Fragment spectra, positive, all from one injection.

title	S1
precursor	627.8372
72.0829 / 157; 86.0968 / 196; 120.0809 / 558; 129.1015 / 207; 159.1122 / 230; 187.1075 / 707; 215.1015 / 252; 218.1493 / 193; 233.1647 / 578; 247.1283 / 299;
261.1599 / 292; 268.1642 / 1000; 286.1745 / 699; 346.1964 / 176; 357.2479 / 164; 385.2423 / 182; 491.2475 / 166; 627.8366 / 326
By mass alone: 120.0809 C8H10N+, 86.0968 C5H12N+. Possible markers: 120.0809 (phenylalanine immonium), 86.0968 (leucine or isoleucine immonium). Formula: undetermined. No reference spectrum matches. Observed at 239 s.

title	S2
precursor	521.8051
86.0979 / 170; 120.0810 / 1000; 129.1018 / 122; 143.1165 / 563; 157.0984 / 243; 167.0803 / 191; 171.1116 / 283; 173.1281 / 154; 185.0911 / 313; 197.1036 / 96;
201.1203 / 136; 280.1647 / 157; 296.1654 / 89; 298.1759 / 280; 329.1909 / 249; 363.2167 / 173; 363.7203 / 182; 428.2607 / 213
By mass alone: 120.0810 C8H10N+. Possible markers: 120.0810 (phenylalanine immonium). Formula: undetermined. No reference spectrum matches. Observed at 244 s.

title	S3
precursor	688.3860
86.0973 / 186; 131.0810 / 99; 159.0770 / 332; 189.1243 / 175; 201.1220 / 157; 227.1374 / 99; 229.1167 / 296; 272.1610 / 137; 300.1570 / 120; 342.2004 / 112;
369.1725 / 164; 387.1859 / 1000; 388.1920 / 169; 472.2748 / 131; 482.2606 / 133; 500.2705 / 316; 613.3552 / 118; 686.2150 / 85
Neutral losses: C2H5NO2 to 613.3552. By mass alone: 159.0770 C6H11N2O3+, 86.0973 C5H12N+. Possible markers: 86.0973 (leucine or isoleucine immonium). Formula: undetermined. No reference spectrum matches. Observed at 247 s.

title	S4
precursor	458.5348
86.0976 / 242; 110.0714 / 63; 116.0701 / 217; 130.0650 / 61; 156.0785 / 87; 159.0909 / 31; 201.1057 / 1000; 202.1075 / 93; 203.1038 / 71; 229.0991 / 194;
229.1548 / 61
By mass alone: 130.0650 C9H8N+, 110.0714 C5H8N3+. Formula: undetermined. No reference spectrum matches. Observed at 247 s.

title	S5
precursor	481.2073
120.0807 / 168 "C8H10N+"; 130.0652 / 453 "C9H8N+"; 132.0805 / 213 "C9H10N+"; 159.0917 / 1000 "C10H11N2+"; 160.0938 / 146; 166.0865 / 196 "C9H12NO2+"; 170.0593 / 746 "C9H6N4+•"; 170.0947 / 82; 171.0627 / 128; 187.0858 / 125;
216.1021 / 563 "C13H14NO2+"; 225.1043 / 114; 231.1116 / 121; 243.1144 / 85; 271.1082 / 143 "C15H15N2O3+"; 277.1172 / 190; 288.1329 / 184 "C12H20N2O6+•"; 299.1013 / 116
[M+H]+ of C25H28N4O6; probably NC(Cc1c[nH]c2ccccc12)C(=O)NC(CCC(=O)O)C(=O)NC(Cc1ccccc1)C(=O)O or a near isomer. Observed at 248 s.
Candidates for C25H28N4O6 [M+H]+, with the chance of each: NC(Cc1c[nH]c2ccccc12)C(=O)NC(CCC(=O)O)C(=O)NC(Cc1ccccc1)C(=O)O 0.75; other 0.25

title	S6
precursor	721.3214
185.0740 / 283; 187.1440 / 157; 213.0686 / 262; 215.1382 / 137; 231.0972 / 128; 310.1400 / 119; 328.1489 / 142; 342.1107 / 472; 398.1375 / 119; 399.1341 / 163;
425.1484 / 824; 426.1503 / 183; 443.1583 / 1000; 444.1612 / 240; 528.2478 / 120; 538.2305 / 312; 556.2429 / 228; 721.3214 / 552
Formula: undetermined. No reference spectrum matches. Observed at 252 s.

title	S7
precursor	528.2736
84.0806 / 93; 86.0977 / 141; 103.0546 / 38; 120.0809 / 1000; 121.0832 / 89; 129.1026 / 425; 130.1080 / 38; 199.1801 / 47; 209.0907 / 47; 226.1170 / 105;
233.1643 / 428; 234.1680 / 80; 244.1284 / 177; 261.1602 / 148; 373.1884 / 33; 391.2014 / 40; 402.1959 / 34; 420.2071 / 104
By mass alone: 120.0809 C8H10N+, 84.0806 C5H10N+. Possible markers: 120.0809 (phenylalanine immonium). Formula: undetermined. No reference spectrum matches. Observed at 253 s.

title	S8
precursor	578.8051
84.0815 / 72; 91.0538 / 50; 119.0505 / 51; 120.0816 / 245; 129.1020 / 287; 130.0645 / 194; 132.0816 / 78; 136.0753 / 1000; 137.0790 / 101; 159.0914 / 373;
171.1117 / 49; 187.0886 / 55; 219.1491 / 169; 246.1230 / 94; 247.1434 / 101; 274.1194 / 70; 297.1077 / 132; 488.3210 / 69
By mass alone: 159.0914 C10H11N2+, 132.0816 C9H10N+, 120.0816 C8H10N+, 84.0815 C5H10N+. Possible markers: 159.0914 (tryptophan immonium), 120.0816 (phenylalanine immonium). Formula: undetermined. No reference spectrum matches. Observed at 258 s.

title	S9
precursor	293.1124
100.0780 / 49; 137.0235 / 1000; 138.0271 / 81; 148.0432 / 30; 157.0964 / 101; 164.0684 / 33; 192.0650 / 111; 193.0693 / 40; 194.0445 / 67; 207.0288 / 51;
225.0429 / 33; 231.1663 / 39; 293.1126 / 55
Candidate ion formulas, none certain: C14H17N2O5+ (score 0.13, explains 59%). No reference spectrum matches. Observed at 259 s.

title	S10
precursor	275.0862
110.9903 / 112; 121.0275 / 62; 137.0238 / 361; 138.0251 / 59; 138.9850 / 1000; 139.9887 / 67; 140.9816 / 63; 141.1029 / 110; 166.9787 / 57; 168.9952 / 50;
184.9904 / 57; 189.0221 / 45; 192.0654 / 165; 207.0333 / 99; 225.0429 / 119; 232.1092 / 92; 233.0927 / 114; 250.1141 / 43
Likely calcium adduct ion: CaC10H21NO3S+. Observed at 260 s.

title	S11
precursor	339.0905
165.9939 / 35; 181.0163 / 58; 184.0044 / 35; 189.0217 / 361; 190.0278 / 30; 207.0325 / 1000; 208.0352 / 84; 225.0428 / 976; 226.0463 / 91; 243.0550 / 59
Reads as siloxane background ion. Observed at 260 s.

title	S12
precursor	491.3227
72.0830 / 52; 86.0976 / 558 "C5H12N+"; 87.0998 / 64; 120.0809 / 65 "C8H10N+"; 166.0868 / 154 "C9H12NO2+"; 185.1649 / 1000 "C10H21N2O+"; 186.1688 / 123; 199.1805 / 102 "C11H23N2O+"; 213.1599 / 541 "C11H21N2O2+"; 214.1621 / 87;
227.1740 / 56; 279.1708 / 341 "C15H23N2O3+"; 280.1736 / 86; 326.2424 / 34
Tentatively CC(C)CC(N)C(=O)NC(CC(C)C)C(=O)NC(C(=O)NC(Cc1ccccc1)C(=O)O)C(C)C or a related isomer (C26H42N4O5, [M+H]+). Class: Polypeptides. Observed at 266 s.

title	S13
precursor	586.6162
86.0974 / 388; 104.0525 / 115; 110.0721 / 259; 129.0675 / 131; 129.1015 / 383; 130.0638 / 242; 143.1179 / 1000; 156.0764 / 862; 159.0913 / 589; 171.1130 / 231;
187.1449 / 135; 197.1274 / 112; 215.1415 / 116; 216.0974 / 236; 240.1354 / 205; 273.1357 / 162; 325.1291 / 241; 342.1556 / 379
By mass alone: 171.1130 C8H15N2O2+, 143.1179 C7H15N2O+. Formula: undetermined. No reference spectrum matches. Observed at 269 s.

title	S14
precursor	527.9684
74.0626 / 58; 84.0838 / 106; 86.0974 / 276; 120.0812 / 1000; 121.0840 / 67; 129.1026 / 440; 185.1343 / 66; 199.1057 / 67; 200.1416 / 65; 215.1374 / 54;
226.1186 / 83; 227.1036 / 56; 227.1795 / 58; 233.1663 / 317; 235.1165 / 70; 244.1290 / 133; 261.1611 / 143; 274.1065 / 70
By mass alone: 120.0812 C8H10N+. Possible markers: 120.0812 (phenylalanine immonium). Formula: undetermined. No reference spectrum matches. Observed at 271 s.

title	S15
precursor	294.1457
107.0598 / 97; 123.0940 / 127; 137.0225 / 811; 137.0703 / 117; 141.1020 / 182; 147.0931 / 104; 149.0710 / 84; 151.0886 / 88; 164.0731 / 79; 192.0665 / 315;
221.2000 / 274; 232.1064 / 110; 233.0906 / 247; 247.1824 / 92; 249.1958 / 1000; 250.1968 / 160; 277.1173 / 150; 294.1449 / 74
Formula: undetermined. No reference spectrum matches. Observed at 273 s.

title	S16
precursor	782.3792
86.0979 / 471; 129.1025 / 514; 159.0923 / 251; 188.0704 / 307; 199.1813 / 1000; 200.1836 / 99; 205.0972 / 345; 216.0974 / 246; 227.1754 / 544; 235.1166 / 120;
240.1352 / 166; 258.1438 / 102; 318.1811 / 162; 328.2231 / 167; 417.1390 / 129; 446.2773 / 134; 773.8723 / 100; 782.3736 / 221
By mass alone: 159.0923 C10H11N2+. Possible markers: 159.0923 (tryptophan immonium). Formula: undetermined. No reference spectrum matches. Observed at 276 s.

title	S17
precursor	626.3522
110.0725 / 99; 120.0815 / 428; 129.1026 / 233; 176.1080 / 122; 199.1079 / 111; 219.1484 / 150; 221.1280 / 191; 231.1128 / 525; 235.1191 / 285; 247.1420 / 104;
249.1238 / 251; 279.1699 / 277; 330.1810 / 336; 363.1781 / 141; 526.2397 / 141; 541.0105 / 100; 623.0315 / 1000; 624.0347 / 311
By mass alone: 120.0815 C8H10N+. Possible markers: 120.0815 (phenylalanine immonium). Formula: undetermined. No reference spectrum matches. Observed at 281 s.

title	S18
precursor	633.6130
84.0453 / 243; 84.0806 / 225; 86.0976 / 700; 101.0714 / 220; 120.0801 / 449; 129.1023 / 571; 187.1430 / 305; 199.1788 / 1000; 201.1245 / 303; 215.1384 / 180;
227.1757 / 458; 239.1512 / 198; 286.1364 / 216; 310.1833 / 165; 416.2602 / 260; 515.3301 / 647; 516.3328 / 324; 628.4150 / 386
By mass alone: 101.0714 C4H9N2O+, 84.0806 C5H10N+. Possible markers: 84.0806 (lysine or pipecolate immonium). Formula: undetermined. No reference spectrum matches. Observed at 292 s.

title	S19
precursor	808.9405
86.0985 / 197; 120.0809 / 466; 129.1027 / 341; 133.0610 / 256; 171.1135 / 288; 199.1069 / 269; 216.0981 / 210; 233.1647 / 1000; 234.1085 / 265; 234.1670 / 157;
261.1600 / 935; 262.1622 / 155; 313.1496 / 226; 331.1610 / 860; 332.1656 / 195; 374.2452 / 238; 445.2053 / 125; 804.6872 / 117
By mass alone: 171.1135 C8H15N2O2+, 120.0809 C8H10N+. Possible markers: 120.0809 (phenylalanine immonium). Formula: undetermined. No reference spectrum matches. Observed at 295 s.

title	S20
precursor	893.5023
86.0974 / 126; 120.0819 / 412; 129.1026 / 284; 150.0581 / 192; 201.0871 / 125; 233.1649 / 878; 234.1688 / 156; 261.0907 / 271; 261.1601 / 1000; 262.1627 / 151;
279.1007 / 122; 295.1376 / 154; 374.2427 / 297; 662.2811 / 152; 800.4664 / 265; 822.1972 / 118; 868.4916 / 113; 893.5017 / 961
Formula: undetermined. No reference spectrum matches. Observed at 303 s.

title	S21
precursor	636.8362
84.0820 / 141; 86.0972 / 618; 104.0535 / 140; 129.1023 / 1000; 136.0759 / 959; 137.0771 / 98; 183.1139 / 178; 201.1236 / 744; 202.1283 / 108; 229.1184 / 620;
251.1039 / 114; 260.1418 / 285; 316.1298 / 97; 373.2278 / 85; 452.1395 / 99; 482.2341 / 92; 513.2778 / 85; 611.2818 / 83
By mass alone: 136.0759 C8H10NO+, 86.0972 C5H12N+. Possible markers: 136.0759 (tyrosine immonium), 86.0972 (leucine or isoleucine immonium). Formula: undetermined. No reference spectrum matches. Observed at 304 s.

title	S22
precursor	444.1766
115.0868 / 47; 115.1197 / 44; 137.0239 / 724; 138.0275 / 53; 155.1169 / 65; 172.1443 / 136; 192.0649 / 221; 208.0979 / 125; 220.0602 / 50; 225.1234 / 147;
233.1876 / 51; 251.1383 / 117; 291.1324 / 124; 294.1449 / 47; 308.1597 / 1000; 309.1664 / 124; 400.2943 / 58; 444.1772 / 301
The ion is C22H26N3O7+. Observed at 307 s.

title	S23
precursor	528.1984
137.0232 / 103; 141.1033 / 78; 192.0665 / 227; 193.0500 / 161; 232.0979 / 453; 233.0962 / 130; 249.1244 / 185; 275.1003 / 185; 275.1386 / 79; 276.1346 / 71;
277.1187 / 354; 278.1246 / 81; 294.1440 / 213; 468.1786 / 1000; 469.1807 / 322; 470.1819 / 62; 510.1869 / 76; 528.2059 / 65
Neutral losses: C2H4O2 to 468.1786. Candidate ion formulas, none certain: C26H30N3O9+ (score 0.70, explains 84%). Top candidate: [M+H]+ of C26H29N3O9. Assuming C26H30N3O9+: fragments: 510.1869 C26H28N3O8+, 468.1786 C24H26N3O7+, 277.1187 C14H17N2O4+, 276.1346 C14H18N3O3+, 275.1386 C15H19N2O3+, 249.1244 C13H17N2O3+, 233.0962 C17H13O+, 232.0979 C13H14NO3+, 193.0500 C10H9O4+, 192.0665 C10H10NO3+, 141.1033 C7H13N2O+, 137.0232 C7H5O3+. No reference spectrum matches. Observed at 308 s.

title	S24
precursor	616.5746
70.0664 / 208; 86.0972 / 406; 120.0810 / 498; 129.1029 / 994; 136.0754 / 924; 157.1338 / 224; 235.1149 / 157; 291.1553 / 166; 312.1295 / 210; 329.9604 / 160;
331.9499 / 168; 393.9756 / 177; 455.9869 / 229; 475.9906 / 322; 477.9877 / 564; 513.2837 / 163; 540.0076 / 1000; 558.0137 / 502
By mass alone: 157.1338 C8H17N2O+, 120.0810 C8H10N+, 86.0972 C5H12N+. Possible markers: 120.0810 (phenylalanine immonium), 86.0972 (leucine or isoleucine immonium). Formula: undetermined. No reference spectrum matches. Observed at 309 s.

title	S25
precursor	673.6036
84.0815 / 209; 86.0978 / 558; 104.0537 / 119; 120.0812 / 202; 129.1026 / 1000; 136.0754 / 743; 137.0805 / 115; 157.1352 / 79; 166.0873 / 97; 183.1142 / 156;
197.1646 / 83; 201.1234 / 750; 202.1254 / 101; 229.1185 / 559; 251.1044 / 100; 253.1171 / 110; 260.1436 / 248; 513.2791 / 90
By mass alone: 166.0873 C9H12NO2+, 120.0812 C8H10N+, 84.0815 C5H10N+. Possible markers: 120.0812 (phenylalanine immonium), 84.0815 (lysine or pipecolate immonium). Formula: undetermined. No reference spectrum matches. Observed at 315 s.

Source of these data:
Source given for the study: food metagenome
Instrument: maXis
Material: food and beverage
Method: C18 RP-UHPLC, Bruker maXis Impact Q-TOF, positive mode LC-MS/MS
Extract: ethanol
Study: Global Foodomics dataset 3500
